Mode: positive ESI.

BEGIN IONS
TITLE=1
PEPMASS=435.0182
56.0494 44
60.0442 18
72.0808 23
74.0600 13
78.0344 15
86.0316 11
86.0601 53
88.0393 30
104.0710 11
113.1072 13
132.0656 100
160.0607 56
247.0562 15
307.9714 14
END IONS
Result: Low-mass fragments fit 132.0656 C5H10NO3+, 113.1072 C6H13N2+, 104.0710 C4H10NO2+, 88.0393 C3H6NO2+, 86.0601 C4H8NO+, 78.0344 C5H4N+, 74.0600 C3H8NO+, 72.0808 C4H10N+, 60.0442 C2H6NO+, 56.0494 C3H6N+. Formula: undetermined. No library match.

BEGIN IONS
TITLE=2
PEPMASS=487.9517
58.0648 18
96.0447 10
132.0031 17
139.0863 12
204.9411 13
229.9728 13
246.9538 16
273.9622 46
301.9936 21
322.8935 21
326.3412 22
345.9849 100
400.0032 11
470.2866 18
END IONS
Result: Low-mass fragments fit 96.0447 C5H6NO+, 58.0648 C3H8N+. Formula: undetermined. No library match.

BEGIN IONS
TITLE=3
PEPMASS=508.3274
58.0756 25
73.0285 88 C3H5O2+
89.0598 100
104.1074 73 C5H14NO+
123.0804 32 C8H11O+
124.0805 78
133.0854 31
154.1232 13 C9H16NO+
195.1227 29 C8H19O5+
END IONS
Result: Ion formula probably C28H46NO7+.

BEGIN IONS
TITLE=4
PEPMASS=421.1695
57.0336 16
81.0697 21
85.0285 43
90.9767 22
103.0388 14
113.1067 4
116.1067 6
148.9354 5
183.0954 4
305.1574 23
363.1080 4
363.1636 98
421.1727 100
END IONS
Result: Low-mass fragments fit 103.0388 C4H7O3+, 85.0285 C4H5O2+, 81.0697 C6H9+, 57.0336 C3H5O+. Formula: undetermined. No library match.

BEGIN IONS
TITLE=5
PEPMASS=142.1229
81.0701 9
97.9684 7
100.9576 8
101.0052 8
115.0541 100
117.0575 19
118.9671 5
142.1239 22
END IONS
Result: Ion formula probably C8H16NO+.

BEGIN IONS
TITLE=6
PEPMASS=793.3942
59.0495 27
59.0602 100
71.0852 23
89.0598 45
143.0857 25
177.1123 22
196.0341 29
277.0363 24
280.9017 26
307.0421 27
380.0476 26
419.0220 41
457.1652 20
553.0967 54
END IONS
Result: Low-mass fragments fit 143.0857 C11H11+, 89.0598 C4H9O2+, 71.0852 C5H11+, 59.0602 C2H7N2+, 59.0495 C3H7O+. Commonly read as 89.0598 (polyethylene glycol unit), though other structures fit. Formula: undetermined. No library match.

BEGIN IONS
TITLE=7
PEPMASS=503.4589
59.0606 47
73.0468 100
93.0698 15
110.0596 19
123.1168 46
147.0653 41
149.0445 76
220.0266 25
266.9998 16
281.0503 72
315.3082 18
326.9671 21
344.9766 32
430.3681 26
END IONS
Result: Low-mass fragments fit 149.0445 C5H9O5+, 147.0653 C6H11O4+, 123.1168 C9H15+, 93.0698 C7H9+, 59.0606 C2H7N2+. Formula: undetermined. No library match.

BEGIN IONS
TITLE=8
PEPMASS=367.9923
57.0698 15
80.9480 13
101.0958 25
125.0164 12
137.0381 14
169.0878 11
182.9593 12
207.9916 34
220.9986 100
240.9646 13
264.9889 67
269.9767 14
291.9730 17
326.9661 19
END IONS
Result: Low-mass fragments fit 57.0698 C4H9+. Tentative formulas, best first: C10H10NO12S+ (70% of fragment height). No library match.

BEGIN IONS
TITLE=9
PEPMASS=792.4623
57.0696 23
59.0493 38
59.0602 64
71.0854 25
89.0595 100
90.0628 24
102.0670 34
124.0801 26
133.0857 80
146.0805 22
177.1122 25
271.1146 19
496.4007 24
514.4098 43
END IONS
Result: Low-mass fragments fit 146.0805 C6H12NO3+, 133.0857 C6H13O3+, 89.0595 C4H9O2+, 71.0854 C5H11+, 59.0602 C2H7N2+, 59.0493 C3H7O+, 57.0696 C4H9+. Commonly read as 133.0857 (polyethylene glycol unit), 89.0595 (polyethylene glycol unit), though other structures fit. Formula: undetermined. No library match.

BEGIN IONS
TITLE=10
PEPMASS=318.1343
57.0698 21 C4H9+
58.0653 21 C3H8N+
91.0544 100 C7H7+
97.0649 17 C6H9O+
115.0543 32 C9H7+
137.0963 28 C9H13O+
146.9893 27
153.0909 20 C9H13O2+
183.1738 18
201.0554 60 C12H9O3+
226.2169 28
242.1558 32
245.0736 24
300.2329 22
END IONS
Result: Ion formula probably C17H20NO5+.

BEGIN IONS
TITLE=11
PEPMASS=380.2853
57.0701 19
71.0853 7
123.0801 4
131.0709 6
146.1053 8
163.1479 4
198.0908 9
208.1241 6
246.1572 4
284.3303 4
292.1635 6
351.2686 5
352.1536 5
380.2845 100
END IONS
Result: Low-mass fragments fit 163.1479 C12H19+, 131.0709 C6H11O3+, 71.0853 C5H11+, 57.0701 C4H9+. Formula: undetermined. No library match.

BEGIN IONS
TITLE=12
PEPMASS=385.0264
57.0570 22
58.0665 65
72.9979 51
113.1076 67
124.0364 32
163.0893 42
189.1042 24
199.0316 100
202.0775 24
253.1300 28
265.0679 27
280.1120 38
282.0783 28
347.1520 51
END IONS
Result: Low-mass fragments fit 113.1076 C6H13N2+. Formula: undetermined. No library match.

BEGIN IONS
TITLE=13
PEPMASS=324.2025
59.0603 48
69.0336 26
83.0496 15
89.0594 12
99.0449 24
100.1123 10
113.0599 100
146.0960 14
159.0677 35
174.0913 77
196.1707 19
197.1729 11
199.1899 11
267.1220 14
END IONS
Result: Low-mass fragments fit 146.0960 C10H12N+, 113.0599 C6H9O2+, 100.1123 C6H14N+, 89.0594 C4H9O2+, 83.0496 C5H7O+, 69.0336 C4H5O+, 59.0603 C2H7N2+. Formula: undetermined. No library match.

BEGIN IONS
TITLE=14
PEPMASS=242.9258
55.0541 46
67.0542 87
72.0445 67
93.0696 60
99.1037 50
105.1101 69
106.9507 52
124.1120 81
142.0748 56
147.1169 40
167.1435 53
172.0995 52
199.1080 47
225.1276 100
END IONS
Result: Formula: undetermined. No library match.

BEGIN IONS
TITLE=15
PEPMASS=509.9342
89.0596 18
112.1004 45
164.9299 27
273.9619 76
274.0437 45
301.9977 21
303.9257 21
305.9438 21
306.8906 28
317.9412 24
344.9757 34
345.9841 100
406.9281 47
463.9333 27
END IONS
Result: Likely inorganic or metal-containing ion.

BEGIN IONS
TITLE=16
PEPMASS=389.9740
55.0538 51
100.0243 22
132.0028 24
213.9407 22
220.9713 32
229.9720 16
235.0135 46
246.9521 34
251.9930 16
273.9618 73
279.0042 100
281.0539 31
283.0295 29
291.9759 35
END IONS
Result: Neutral losses: C6H8O6 to 213.9407. Low-mass fragments fit 55.0538 C4H7+. Formula: undetermined. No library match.

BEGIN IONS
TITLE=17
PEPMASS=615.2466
56.0494 44 C3H6N+
80.0495 43 C5H6N+
85.1015 89 C6H13+
121.0889 43 C8H11N+•
133.0856 87
140.1310 39
150.0439 46
229.1489 43
285.1255 75 C19H15N3+•
297.1233 60 C17H17N2O3+
305.8934 59
312.2973 74
315.1333 100 C17H19N2O4+
538.2368 61
END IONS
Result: Ion formula probably C33H35N4O8+.
Possible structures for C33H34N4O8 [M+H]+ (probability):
COc1cc(-c2ccc(N3CCCN(c4ccc(-c5cc(OC)c(C(=O)O)c(OC)c5)cn4)CC3)nc2)cc(OC)c1C(=O)O, p=14%
other, p=86%

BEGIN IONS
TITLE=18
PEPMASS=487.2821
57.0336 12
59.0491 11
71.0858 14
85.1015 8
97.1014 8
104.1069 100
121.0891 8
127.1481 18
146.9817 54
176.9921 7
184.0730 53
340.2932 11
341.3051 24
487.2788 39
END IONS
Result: Low-mass fragments fit 127.1481 C9H19+, 104.1069 C5H14NO+, 97.1014 C7H13+, 85.1015 C6H13+, 71.0858 C5H11+, 59.0491 C3H7O+, 57.0336 C3H5O+. Commonly read as 104.1069 (choline), though other structures fit. Formula: undetermined. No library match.

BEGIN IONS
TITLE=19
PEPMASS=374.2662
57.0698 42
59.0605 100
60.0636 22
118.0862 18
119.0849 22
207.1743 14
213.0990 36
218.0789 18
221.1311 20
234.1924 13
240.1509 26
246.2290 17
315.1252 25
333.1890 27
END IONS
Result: Low-mass fragments fit 119.0849 C9H11+, 118.0862 C5H12NO2+, 59.0605 C2H7N2+, 57.0698 C4H9+. Formula: undetermined. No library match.

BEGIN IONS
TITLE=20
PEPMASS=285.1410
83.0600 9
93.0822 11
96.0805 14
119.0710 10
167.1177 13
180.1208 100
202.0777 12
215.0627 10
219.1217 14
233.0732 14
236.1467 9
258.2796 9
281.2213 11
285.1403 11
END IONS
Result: Low-mass fragments fit 119.0710 C5H11O3+, 96.0805 C6H10N+, 83.0600 C4H7N2+. Formula: undetermined. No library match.

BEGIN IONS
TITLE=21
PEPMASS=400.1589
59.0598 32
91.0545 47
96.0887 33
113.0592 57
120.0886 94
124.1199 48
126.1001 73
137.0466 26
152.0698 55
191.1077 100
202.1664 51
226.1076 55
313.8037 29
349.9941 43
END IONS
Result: Low-mass fragments fit 91.0545 C7H7+, 59.0598 C2H7N2+. Commonly read as 91.0545 (benzyl or tropylium), though other structures fit. Formula: undetermined. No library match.

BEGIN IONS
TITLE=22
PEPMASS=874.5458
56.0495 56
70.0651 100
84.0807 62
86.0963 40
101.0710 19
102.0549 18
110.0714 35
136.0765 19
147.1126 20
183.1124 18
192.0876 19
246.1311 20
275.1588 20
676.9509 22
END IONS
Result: Low-mass fragments fit 147.1126 C6H15N2O2+, 110.0714 C5H8N3+, 102.0549 C4H8NO2+, 101.0710 C4H9N2O+, 86.0963 C5H12N+, 84.0807 C5H10N+, 70.0651 C4H8N+, 56.0495 C3H6N+. Commonly read as 110.0714 (histidine immonium), 86.0963 (leucine or isoleucine immonium), 84.0807 (lysine or pipecolate immonium), though other structures fit. Formula: undetermined. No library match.

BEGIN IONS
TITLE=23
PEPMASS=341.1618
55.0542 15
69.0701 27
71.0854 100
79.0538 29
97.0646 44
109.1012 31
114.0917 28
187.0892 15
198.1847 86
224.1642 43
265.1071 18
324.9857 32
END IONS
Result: Low-mass fragments fit 114.0917 C6H12NO+, 109.1012 C8H13+, 97.0646 C6H9O+, 79.0538 C6H7+, 71.0854 C5H11+, 69.0701 C5H9+, 55.0542 C4H7+. Formula: undetermined. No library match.

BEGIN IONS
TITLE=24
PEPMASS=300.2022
89.0597 100 C4H9O2+
133.0855 13 C6H13O3+
142.0647 14
200.0911 5
239.1017 13
250.2160 30
261.1336 10
END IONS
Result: [M+NH4]+ of C12H26O7; best candidate, uncertain: Hexaethylene glycol, OCCOCCOCCOCCOCCOCCO.
Possible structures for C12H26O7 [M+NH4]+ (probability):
Hexaethylene glycol, OCCOCCOCCOCCOCCOCCO, p=63%
other, p=37%

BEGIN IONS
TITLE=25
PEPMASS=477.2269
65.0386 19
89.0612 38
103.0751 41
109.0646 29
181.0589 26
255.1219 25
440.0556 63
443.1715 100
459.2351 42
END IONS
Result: Low-mass fragments fit 109.0646 C7H9O+, 65.0386 C5H5+. Formula: undetermined. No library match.

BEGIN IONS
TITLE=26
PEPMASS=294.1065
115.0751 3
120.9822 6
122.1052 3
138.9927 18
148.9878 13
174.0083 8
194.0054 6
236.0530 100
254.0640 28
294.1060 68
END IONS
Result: Tentative formulas, best first: C17H16N3S+ (29% of fragment height). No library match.

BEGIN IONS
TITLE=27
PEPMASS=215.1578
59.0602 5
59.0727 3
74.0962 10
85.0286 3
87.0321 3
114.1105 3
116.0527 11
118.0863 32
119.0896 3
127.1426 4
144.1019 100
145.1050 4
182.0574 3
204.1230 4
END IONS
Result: Ion formula probably C11H23N2S+. This spectrum alone may not be enough to confirm it. Much of the strong signal is not assigned to this ion.

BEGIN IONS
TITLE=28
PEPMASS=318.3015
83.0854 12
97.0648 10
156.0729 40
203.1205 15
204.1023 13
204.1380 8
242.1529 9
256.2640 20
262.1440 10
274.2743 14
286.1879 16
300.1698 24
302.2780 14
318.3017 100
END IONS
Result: Ion formula probably C18H40NO3+.

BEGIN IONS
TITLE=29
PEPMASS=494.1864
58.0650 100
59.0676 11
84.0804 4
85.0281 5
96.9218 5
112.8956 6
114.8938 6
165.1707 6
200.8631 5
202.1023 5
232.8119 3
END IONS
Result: Low-mass fragments fit 85.0281 C4H5O2+, 58.0650 C3H8N+. Formula: undetermined. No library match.
